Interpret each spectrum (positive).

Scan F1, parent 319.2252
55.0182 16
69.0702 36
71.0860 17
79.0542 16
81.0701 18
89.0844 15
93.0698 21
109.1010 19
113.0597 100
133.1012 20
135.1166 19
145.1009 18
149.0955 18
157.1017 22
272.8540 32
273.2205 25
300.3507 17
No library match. No formula scored well. Losses from the precursor: CH2O2 to 273.2205. Fragments with one fitting formula: 145.1009 C11H13+, 135.1166 C10H15+, 133.1012 C10H13+, 113.0597 C6H9O2+, 109.1010 C8H13+, 93.0698 C7H9+, 81.0701 C6H9+, 79.0542 C6H7+, 71.0860 C5H11+, 69.0702 C5H9+, 55.0182 C3H3O+. RT 5.9 min.

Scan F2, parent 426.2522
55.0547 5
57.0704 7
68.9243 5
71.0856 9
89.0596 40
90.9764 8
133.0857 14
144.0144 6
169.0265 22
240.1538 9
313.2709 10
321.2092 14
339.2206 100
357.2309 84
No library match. No formula scored well. Fragments with one fitting formula: 89.0596 C4H9O2+, 71.0856 C5H11+, 57.0704 C4H9+, 55.0547 C4H7+. Commonly read as 89.0596 (polyethylene glycol unit), though other structures fit. RT 6.9 min.

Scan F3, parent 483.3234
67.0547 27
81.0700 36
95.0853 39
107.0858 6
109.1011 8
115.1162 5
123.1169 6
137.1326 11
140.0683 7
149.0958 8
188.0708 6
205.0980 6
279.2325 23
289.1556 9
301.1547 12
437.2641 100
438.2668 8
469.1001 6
Tentative composition C29H43N2O4+. A better scan would help confirm this. RT 5.3 min.
Annotated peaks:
  67.0547 C5H7+
  81.0700 C6H9+
  95.0853 C7H11+
  107.0858 C8H11+
  109.1011 C8H13+
  123.1169 C9H15+
  137.1326 C10H17+
  149.0958 C10H13O+
  188.0708 C11H10NO2+
  205.0980 C11H13N2O2+
  279.2325 C18H31O2+
  289.1556 C16H21N2O3+ loss of C13H22O
  301.1547 C17H21N2O3+ loss of C12H22O

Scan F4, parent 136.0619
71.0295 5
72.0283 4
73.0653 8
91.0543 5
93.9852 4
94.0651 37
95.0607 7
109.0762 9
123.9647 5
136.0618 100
Tentative composition C5H6N5+. This spectrum alone may not be enough to confirm it. RT 8.4 min.

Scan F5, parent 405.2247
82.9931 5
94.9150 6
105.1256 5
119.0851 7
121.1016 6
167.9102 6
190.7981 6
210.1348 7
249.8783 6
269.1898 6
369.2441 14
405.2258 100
Tentative composition C21H34NaO6+. Another ion of the same compound would help confirm this. RT 3.6 min.

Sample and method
Species: Mus musculus
Mass spectrometer: Q Exactive
Preparation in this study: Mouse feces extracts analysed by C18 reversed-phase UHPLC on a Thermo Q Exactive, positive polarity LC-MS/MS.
Material: feces
Medium: high-fat diet
Genotype: Fpr1 knockout
Study: SEED - Fpr1
